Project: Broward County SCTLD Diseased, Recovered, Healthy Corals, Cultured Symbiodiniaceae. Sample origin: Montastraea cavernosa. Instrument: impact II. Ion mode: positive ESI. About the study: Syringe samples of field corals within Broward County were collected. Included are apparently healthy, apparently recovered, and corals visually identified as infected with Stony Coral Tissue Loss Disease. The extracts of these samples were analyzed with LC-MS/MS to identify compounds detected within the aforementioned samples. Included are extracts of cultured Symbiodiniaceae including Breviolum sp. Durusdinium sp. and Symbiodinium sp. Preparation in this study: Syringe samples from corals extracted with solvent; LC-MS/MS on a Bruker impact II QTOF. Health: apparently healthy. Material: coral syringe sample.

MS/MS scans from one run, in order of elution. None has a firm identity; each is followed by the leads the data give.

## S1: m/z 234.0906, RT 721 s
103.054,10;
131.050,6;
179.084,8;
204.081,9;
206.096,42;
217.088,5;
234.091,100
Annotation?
Likely formula C16H11NO ([M+H]+, ion C16H12NO+). Confidence 0.85.
Fragment ions: 103.054: C8H7+; 131.050: C9H7O+; 179.084: C14H11+ (loss of C2HNO); 204.081: C15H10N+ (loss of CH2O); 206.096: C15H12N+ (loss of CO); 234.091: C16H12NO+ (precursor)
Chance of each structure for C16H11NO [M+H]+: 5,11-dihydrobenzo[b]carbazol-6-one, O=C1c2ccccc2Cc2c1[nH]c1ccccc21 (24%); 3-(2-benzofuran-1-yl)-1H-indole, c1ccc2c(-c3c[nH]c4ccccc34)occ2c1 (3%); something else (73%)

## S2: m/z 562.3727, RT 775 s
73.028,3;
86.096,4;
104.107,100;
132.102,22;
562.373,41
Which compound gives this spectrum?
[M+H]+ of C32H51NO7; a weak lead is LDGCC 22:6, CCC=CCC=CCC=CCC=CCC=CCC=CCCC(=O)OCC(O)COC(OCC[N+](C)(C)C)C(=O)[O-] or something close to it. Likely class: Glycerolipids. Confidence 0.67.
Fragment ions: 86.096: C5H12N+; 104.107: C5H14NO+; 132.102: C6H14NO2+; 562.373: C32H52NO7+ (precursor)
Chance of each structure for C32H51NO7 [M+H]+: LDGCC 22:6, CCC=CCC=CCC=CCC=CCC=CCC=CCCC(=O)OCC(O)COC(OCC[N+](C)(C)C)C(=O)[O-] (67%); CCC=CCC=CCC=CCC=CCC=CCC=CCCC(=O)OC(CO)COC(OCC[N+](C)(C)C)C(=O)[O-] (in silico) (3%); something else (30%)

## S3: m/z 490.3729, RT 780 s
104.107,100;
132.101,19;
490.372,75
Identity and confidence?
The ion is C26H52NO7+. Confidence 1.00.
Fragment ions: 104.107: C5H14NO+; 132.101: C6H14NO2+; 490.372: C26H52NO7+ (precursor)
Chance of each structure for C26H51NO7 [M+H]+: LDGCC 16:0, CCCCCCCCCCCCCCCC(=O)OCC(O)COC(OCC[N+](C)(C)C)C(=O)[O-] (26%); something else (74%)

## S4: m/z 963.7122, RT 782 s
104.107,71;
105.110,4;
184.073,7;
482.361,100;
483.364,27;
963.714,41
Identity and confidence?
Tentative composition C48H105N2O12P2+. Confidence 0.89.
Fragment ions: 104.107: C5H14NO+; 184.073: C5H15NO4P+; 963.714: C48H105N2O12P2+ (precursor)

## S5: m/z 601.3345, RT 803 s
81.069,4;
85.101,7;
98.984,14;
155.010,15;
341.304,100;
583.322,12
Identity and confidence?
Probably LPI 18:0, C27H53O12P, as [M+H]+. Confidence 0.85.
Fragment ions: 85.101: C6H13+; 98.984: H4O4P+; 155.010: C3H8O5P+; 341.304: C21H41O3+; 583.322: C27H52O11P+ (loss of H2O)

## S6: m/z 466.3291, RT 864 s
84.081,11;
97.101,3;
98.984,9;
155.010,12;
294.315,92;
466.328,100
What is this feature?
Probably LPE O-18:1, C23H48NO6P, as [M+H]+. Confidence 0.78.
Fragment ions: 84.081: C5H10N+; 98.984: H4O4P+; 155.010: C3H8O5P+; 294.315: C20H40N+; 466.328: C23H49NO6P+ (precursor)

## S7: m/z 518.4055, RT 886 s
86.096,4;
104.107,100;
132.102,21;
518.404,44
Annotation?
[M+H]+ of C28H55NO7; a weak lead is LDGCC 18:0, CCCCCCCCCCCCCCCCCC(=O)OCC(O)COC(OCC[N+](C)(C)C)C(=O)[O-] or something close to it. Confidence 0.61.
Fragment ions: 86.096: C5H12N+; 104.107: C5H14NO+; 132.102: C6H14NO2+; 518.404: C28H56NO7+ (precursor)
Chance of each structure for C28H55NO7 [M+H]+: LDGCC 18:0, CCCCCCCCCCCCCCCCCC(=O)OCC(O)COC(OCC[N+](C)(C)C)C(=O)[O-] (61%); something else (39%)

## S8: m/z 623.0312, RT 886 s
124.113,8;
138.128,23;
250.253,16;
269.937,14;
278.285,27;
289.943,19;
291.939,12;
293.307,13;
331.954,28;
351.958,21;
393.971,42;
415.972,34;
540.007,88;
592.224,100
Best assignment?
Low-mass fragments fit 138.128 C9H16N+, 124.113 C8H14N+. Formula: undetermined. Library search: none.

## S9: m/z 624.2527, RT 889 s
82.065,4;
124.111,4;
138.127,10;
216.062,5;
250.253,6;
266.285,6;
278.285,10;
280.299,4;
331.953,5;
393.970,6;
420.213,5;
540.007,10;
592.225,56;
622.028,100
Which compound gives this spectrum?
Neutral losses: CH4O to 592.225. Low-mass fragments fit 138.127 C9H16N+. Formula: undetermined. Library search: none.

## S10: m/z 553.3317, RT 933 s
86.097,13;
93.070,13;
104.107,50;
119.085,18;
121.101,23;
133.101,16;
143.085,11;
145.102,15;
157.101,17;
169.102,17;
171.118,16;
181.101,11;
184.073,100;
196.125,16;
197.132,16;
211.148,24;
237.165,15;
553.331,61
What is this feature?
Low-mass fragments fit 169.102 C13H13+, 157.101 C12H13+, 145.102 C11H13+, 143.085 C11H11+, 133.101 C10H13+, 121.101 C9H13+, 119.085 C9H11+, 104.107 C5H14NO+, 93.070 C7H9+, 86.097 C5H12N+. Commonly read as 104.107 (choline), though other structures fit. Formula: undetermined. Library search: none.

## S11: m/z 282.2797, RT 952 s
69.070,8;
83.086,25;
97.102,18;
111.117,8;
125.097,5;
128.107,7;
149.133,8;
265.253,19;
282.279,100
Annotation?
A weak lead: FA 18:1 amide, C18H35NO, [M+H]+. Confidence 0.53.
Fragment ions: 69.070: C5H9+; 83.086: C6H11+; 97.102: C7H13+; 111.117: C8H15+; 128.107: C7H14NO+; 149.133: C11H17+; 265.253: C18H33O+ (loss of NH3); 282.279: C18H36NO+ (precursor)

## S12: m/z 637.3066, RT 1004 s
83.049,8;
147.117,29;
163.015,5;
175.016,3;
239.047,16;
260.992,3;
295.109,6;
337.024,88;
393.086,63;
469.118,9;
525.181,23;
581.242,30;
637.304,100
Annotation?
Tentative composition C33H51O8P2+. Confidence 0.77.
Fragment ions: 83.049: C5H7O+; 147.117: C11H15+; 163.015: C5H8O4P+; 393.086: C15H23O8P2+; 469.118: C21H27O8P2+; 525.181: C25H35O8P2+; 581.242: C29H43O8P2+ (loss of C4H8); 637.304: C33H51O8P2+ (precursor)

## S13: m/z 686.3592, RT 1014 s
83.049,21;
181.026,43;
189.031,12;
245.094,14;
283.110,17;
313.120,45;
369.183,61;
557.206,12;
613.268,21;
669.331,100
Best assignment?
Likely formula C34H54O9P2 ([M+NH4]+, ion C34H58NO9P2+). Confidence 0.78.
Fragment ions: 83.049: C5H7O+; 181.026: C5H10O5P+; 189.031: C7H10O4P+; 557.206: C26H39O9P2+; 613.268: C30H47O9P2+ (loss of C4H11N); 669.331: C34H55O9P2+ (loss of NH3)

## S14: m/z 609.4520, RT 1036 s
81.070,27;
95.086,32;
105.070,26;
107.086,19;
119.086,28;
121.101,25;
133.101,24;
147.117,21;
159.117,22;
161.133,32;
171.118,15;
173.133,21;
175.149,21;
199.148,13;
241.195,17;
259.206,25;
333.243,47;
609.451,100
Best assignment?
Tentative composition C39H61O5+.
Fragment ions: 81.070: C6H9+; 95.086: C7H11+; 105.070: C8H9+; 107.086: C8H11+; 119.086: C9H11+; 121.101: C9H13+; 133.101: C10H13+; 147.117: C11H15+; 159.117: C12H15+; 161.133: C12H17+; 171.118: C13H15+; 173.133: C13H17+; 175.149: C13H19+; 199.148: C15H19+; 241.195: C18H25+; 259.206: C18H27O+; 333.243: C21H33O3+; 609.451: C39H61O5+ (precursor)

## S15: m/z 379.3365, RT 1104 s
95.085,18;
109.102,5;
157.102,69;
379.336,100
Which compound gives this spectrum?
Tentative composition C28H43+. Confidence 0.73.
Fragment ions: 95.085: C7H11+; 109.102: C8H13+; 157.102: C12H13+; 379.336: C28H43+ (precursor)

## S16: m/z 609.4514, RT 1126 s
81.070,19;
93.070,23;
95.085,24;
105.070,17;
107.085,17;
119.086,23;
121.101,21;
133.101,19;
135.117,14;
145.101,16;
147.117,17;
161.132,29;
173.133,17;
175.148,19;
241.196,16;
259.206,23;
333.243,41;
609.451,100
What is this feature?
Tentative composition C39H61O5+.
Fragment ions: 81.070: C6H9+; 93.070: C7H9+; 95.085: C7H11+; 105.070: C8H9+; 107.085: C8H11+; 119.086: C9H11+; 121.101: C9H13+; 133.101: C10H13+; 135.117: C10H15+; 145.101: C11H13+; 147.117: C11H15+; 161.132: C12H17+; 173.133: C13H17+; 175.148: C13H19+; 241.196: C18H25+; 259.206: C18H27O+; 333.243: C21H33O3+; 609.451: C39H61O5+ (precursor)

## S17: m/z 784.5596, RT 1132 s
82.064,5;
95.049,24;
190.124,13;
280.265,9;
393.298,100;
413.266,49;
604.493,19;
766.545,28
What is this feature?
Neutral losses: H2O to 766.545, C6H12O6 to 604.493. Formula: undetermined. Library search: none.

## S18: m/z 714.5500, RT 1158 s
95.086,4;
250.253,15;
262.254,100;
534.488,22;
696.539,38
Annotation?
Probably HexCer 34:2;O3, C40H75NO9, as [M+H]+. Confidence 0.84.
Fragment ions: 95.086: C7H11+; 250.253: C17H32N+; 262.254: C18H32N+; 534.488: C34H64NO3+; 696.539: C40H74NO8+ (loss of H2O)

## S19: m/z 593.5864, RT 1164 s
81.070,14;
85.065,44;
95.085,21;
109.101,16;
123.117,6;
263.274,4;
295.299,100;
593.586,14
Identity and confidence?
Ranked ion formulas (unconfirmed): C39H77O3+ (100% of fragment height). If right, neutral C39H76O3, [M+H]+. Assuming C39H77O3+: main product ions: 295.299 C20H39O+, 263.274 C19H35+, 123.117 C9H15+, 109.101 C8H13+, 95.085 C7H11+, 85.065 C5H9O+, 81.070 C6H9+. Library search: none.

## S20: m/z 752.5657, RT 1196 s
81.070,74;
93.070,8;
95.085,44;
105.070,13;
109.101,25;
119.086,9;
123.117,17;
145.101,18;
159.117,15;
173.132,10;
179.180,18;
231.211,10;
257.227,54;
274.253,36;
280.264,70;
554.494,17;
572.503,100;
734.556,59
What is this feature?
A weak lead: HexCer 37:4;O3, C43H77NO9, [M+H]+. Confidence 0.69.
Fragment ions: 81.070: C6H9+; 93.070: C7H9+; 95.085: C7H11+; 105.070: C8H9+; 109.101: C8H13+; 119.086: C9H11+; 123.117: C9H15+; 145.101: C11H13+; 159.117: C12H15+; 173.132: C13H17+; 179.180: C13H23+; 231.211: C17H27+; 257.227: C19H29+; 274.253: C19H32N+; 280.264: C18H34NO+; 554.494: C37H64NO2+; 572.503: C37H66NO3+; 734.556: C43H76NO8+ (loss of H2O)

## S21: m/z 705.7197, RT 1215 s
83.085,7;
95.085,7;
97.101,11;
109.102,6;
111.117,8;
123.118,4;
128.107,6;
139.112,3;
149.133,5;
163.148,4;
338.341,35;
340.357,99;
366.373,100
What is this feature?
Low-mass fragments fit 111.117 C8H15+, 109.102 C8H13+, 97.101 C7H13+, 95.085 C7H11+, 83.085 C6H11+. Ranked ion formulas (unconfirmed): C46H93N2O2+ (100% of fragment height). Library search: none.

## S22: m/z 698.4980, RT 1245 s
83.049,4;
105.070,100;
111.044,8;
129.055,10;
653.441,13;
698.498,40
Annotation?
Neutral losses: C2H7N to 653.441. Low-mass fragments fit 105.070 C8H9+. Ranked ion formulas (unconfirmed): C42H68NO7+ (100% of fragment height). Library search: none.

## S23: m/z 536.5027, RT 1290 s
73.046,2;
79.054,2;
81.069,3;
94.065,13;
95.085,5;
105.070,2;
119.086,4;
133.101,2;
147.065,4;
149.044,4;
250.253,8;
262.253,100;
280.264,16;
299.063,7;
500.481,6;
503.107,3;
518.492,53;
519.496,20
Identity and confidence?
A weak lead: Cer 34:2;O2, C34H65NO3, [M+H]+. Confidence 0.50.
Fragment ions: 94.065: C6H8N+; 95.085: C7H11+; 250.253: C17H32N+; 262.253: C18H32N+; 280.264: C18H34NO+; 500.481: C34H62NO+ (loss of 2 H2O); 518.492: C34H64NO2+ (loss of H2O)

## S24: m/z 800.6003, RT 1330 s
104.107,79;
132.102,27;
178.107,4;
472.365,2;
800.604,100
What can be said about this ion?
Tentative composition C48H82NO8+.
Fragment ions: 104.107: C5H14NO+; 132.102: C6H14NO2+; 178.107: C7H16NO4+; 800.604: C48H82NO8+ (precursor)

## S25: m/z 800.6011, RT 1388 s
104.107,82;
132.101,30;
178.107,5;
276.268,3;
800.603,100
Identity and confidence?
Tentative composition C48H82NO8+.
Fragment ions: 104.107: C5H14NO+; 132.101: C6H14NO2+; 178.107: C7H16NO4+; 800.603: C48H82NO8+ (precursor)
